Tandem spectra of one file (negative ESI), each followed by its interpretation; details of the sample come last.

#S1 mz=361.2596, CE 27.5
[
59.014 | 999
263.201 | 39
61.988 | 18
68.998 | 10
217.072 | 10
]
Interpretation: Ion formula probably C19H37O6-. Estimated probability 0.85.
Annotated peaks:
  59.014 C2H3O2-

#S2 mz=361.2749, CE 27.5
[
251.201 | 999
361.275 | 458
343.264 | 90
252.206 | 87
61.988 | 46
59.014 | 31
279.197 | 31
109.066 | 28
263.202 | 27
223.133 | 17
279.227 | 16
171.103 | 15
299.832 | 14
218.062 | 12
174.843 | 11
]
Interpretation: Ion formula probably C23H37O3-. Estimated probability 0.72.
Annotated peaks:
  361.275 C23H37O3- precursor
  251.201 C16H27O2-

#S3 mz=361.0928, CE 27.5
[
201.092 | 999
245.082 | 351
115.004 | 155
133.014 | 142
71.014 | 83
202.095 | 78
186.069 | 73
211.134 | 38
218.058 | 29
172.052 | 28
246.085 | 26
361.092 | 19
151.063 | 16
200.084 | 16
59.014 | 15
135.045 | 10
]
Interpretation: Ion formula probably C18H17O8-. Estimated probability 0.87.
Annotated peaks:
  361.092 C18H17O8- precursor
  201.092 C13H13O2-
  133.014 C4H5O5-
  115.004 C4H3O4-
  71.014 C3H3O2-

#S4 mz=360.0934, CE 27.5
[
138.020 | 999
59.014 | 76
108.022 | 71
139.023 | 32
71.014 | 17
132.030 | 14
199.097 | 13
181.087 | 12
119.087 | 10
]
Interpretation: Tentatively p-Nitrophenyl-alpha-galactopyranoside, O=[N+]([O-])c1ccc(OC2OC(CO)C(O)C(O)C2O)cc1 or a related isomer (C12H15NO8, [M+CH3COO]-). Estimated probability 0.52.
Annotated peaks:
  138.020 C6H4NO3-
  59.014 C2H3O2-
Structure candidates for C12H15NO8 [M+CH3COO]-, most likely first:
  p-Nitrophenyl-alpha-galactopyranoside, O=[N+]([O-])c1ccc(OC2OC(CO)C(O)C(O)C2O)cc1: 52%
  O=[N+]([O-])c1ccccc1OC1OC(CO)C(O)C(O)C1O: 24%
  none of these: 24%

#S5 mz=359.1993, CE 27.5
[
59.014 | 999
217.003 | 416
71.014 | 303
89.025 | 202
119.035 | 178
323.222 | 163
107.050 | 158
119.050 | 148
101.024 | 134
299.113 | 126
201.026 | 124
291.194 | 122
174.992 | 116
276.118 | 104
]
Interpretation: Ion C19H32ClO4-, likely [M+Cl]- of C19H32O4; structure open. Estimated probability 0.76.
Annotated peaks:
  119.050 C8H7O-
  119.035 C4H7O4-
  107.050 C7H7O-
  101.024 C4H5O3-
  89.025 C3H5O3-
  71.014 C3H3O2-
  59.014 C2H3O2-

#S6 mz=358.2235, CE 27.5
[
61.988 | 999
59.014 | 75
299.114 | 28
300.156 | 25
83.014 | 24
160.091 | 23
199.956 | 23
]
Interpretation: Ion formula probably C18H32NO6-. Estimated probability 0.83.
Annotated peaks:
  59.014 C2H3O2-

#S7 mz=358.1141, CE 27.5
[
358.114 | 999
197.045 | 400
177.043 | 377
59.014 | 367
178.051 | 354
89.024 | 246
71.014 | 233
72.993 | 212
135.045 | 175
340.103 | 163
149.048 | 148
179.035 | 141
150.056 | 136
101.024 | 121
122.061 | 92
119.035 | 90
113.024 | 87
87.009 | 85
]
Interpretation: Ion formula probably C15H20NO9-. Estimated probability 0.76.
Annotated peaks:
  358.114 C15H20NO9- precursor
  197.045 C9H9O5-
  179.035 C9H7O4-
  178.051 C9H8NO3-
  177.043 C9H7NO3-•
  150.056 C8H8NO2-
  149.048 C8H7NO2-•
  135.045 C8H7O2-
  122.061 C7H8NO-
  119.035 C4H7O4-
  113.024 C5H5O3-
  101.024 C4H5O3-
  89.024 C3H5O3-
  87.009 C3H3O3-
  72.993 C2HO3-
  71.014 C3H3O2-
  59.014 C2H3O2-

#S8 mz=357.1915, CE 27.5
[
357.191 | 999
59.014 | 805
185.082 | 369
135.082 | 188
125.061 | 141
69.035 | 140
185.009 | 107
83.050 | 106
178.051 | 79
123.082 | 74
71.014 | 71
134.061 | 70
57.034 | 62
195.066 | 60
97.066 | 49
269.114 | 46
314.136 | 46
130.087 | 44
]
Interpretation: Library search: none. No formula scored well. Low-mass fragments fit 135.082 C9H11O-, 134.061 C8H8NO-, 125.061 C7H9O2-, 123.082 C8H11O-, 97.066 C6H9O-, 83.050 C5H7O-, 71.014 C3H3O2-, 69.035 C4H5O-, 59.014 C2H3O2-, 57.034 C3H5O-.

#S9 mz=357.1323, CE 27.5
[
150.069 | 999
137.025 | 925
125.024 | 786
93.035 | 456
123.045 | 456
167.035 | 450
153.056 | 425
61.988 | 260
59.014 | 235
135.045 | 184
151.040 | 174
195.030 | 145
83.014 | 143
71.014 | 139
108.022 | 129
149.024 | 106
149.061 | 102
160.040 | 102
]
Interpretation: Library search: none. No formula scored well. Low-mass fragments fit 125.024 C6H5O3-, 123.045 C7H7O2-, 93.035 C6H5O-, 83.014 C4H3O2-, 71.014 C3H3O2-, 59.014 C2H3O2-.

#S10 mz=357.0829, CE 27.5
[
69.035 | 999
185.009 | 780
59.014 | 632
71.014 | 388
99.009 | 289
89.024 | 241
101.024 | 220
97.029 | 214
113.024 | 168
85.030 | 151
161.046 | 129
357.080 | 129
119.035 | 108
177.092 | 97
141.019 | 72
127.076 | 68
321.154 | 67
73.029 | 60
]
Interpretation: Ion C15H17O10-, likely [M-H]- of C15H18O10; structure open. Estimated probability 0.82.
Annotated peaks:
  357.080 C15H17O10- precursor
  185.009 C7H5O6-
  177.092 C11H13O2-
  161.046 C6H9O5-
  141.019 C6H5O4-
  127.076 C7H11O2-
  119.035 C4H7O4-
  113.024 C5H5O3-
  101.024 C4H5O3-
  99.009 C4H3O3-
  97.029 C5H5O2-
  89.024 C3H5O3-
  85.030 C4H5O2-
  73.029 C3H5O2-
  71.014 C3H3O2-
  69.035 C4H5O-
  59.014 C2H3O2-

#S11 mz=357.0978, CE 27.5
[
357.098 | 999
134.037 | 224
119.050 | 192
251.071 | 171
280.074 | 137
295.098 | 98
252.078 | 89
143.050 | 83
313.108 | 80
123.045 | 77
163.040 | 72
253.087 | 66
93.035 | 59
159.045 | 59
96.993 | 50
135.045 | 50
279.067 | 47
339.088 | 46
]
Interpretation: Tentatively COc1cc(C2C(C(=O)O)C(c3ccc(O)cc3)C2C(=O)O)ccc1O or a related isomer (C19H18O7, [M-H]-). Estimated probability 0.51.
Annotated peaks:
  357.098 C19H17O7- precursor
  339.088 C19H15O6- loss of H2O
  313.108 C18H17O5- loss of CO2
  295.098 C18H15O4- loss of CH2O3
  279.067 C17H11O4- loss of C2H6O3
  253.087 C16H13O3-
  163.040 C9H7O3-
  159.045 C10H7O2-
  143.050 C10H7O-
  135.045 C8H7O2-
  134.037 C8H6O2-•
  123.045 C7H7O2-
  119.050 C8H7O-
  96.993 C4HO3-
  93.035 C6H5O-
Structure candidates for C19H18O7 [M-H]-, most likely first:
  COc1cc(C2C(C(=O)O)C(c3ccc(O)cc3)C2C(=O)O)ccc1O: 28%
  COc1cc(C2C(C(=O)O)C(C(=O)O)C2c2ccc(O)cc2)ccc1O: 19%
  none of these: 53%

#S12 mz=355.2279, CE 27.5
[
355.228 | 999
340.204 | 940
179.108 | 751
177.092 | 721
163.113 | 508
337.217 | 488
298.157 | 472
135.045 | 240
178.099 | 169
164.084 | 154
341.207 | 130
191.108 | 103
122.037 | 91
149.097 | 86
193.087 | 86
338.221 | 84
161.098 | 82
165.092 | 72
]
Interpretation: Ion C23H31O3-, likely [M-H]- of C23H32O3; structure open. Estimated probability 0.99.
Annotated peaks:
  355.228 C23H31O3- precursor
  193.087 C11H13O3-
  191.108 C12H15O2-
  179.108 C11H15O2-
  177.092 C11H13O2-
  165.092 C10H13O2-
  164.084 C10H12O2-•
  163.113 C11H15O-
  161.098 C11H13O-
  149.097 C10H13O-
  135.045 C8H7O2-

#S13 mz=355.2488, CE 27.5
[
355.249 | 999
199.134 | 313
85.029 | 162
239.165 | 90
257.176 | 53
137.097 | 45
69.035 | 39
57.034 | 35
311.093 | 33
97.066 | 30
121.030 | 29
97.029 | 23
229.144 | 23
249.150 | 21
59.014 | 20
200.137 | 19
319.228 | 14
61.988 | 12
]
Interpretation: Probably FA 18:2;O3 ethyl ester, C20H36O5, as [M-H]-. Estimated probability 0.76.
Annotated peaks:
  355.249 C20H35O5- precursor
  319.228 C20H31O3- loss of 2 H2O
  257.176 C14H25O4- loss of C6H10O
  239.165 C14H23O3-
  229.144 C12H21O4-
  199.134 C11H19O3-
  137.097 C9H13O-
  121.030 C7H5O2-
  97.066 C6H9O-
  97.029 C5H5O2-
  85.029 C4H5O2-
  69.035 C4H5O-
  59.014 C2H3O2-
  57.034 C3H5O-

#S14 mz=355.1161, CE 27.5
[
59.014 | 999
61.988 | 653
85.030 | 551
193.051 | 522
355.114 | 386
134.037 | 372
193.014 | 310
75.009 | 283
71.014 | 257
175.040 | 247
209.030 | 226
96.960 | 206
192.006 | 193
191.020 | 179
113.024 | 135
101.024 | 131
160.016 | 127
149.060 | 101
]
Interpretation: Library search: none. No formula scored well. Low-mass fragments fit 113.024 C5H5O3-, 101.024 C4H5O3-, 85.030 C4H5O2-, 75.009 C2H3O3-, 71.014 C3H3O2-, 59.014 C2H3O2-.

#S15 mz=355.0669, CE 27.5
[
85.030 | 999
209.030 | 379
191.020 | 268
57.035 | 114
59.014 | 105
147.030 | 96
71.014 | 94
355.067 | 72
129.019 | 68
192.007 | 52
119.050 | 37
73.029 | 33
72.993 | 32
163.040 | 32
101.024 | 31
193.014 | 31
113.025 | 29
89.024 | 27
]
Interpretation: [M-H]- of C15H16O10, probably Coumaroyl + C6H9O8, O=C(C=Cc1ccc(O)cc1)OC(C(=O)O)C(O)C(O)C(O)C(=O)O. Class: Organooxygen compounds. Estimated probability 0.84.
Annotated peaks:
  355.067 C15H15O10- precursor
  209.030 C6H9O8- (piece *OC(C(=O)O)C(O)C(O)C(O)C(=O)O)
  191.020 C6H7O7- (piece *C(C(=O)O)C(O)C(O)C(O)C(=O)O)
  147.030 C5H7O5-
  129.019 C5H5O4-
  85.030 C4H5O2-
  71.014 C3H3O2-
  59.014 C2H3O2- acetate or sugar cross-ring ion
  57.035 C3H5O-
Structure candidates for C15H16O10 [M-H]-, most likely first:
  Coumaroyl + C6H9O8, O=C(C=Cc1ccc(O)cc1)OC(C(=O)O)C(O)C(O)C(O)C(=O)O: 84%
  none of these: 16%

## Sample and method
Study organism: Boehmeria nivea
MS platform: Q Exactive
Dataset: Reference metabolome of Boehmeria nivea, several tissues, redundant spectra removed
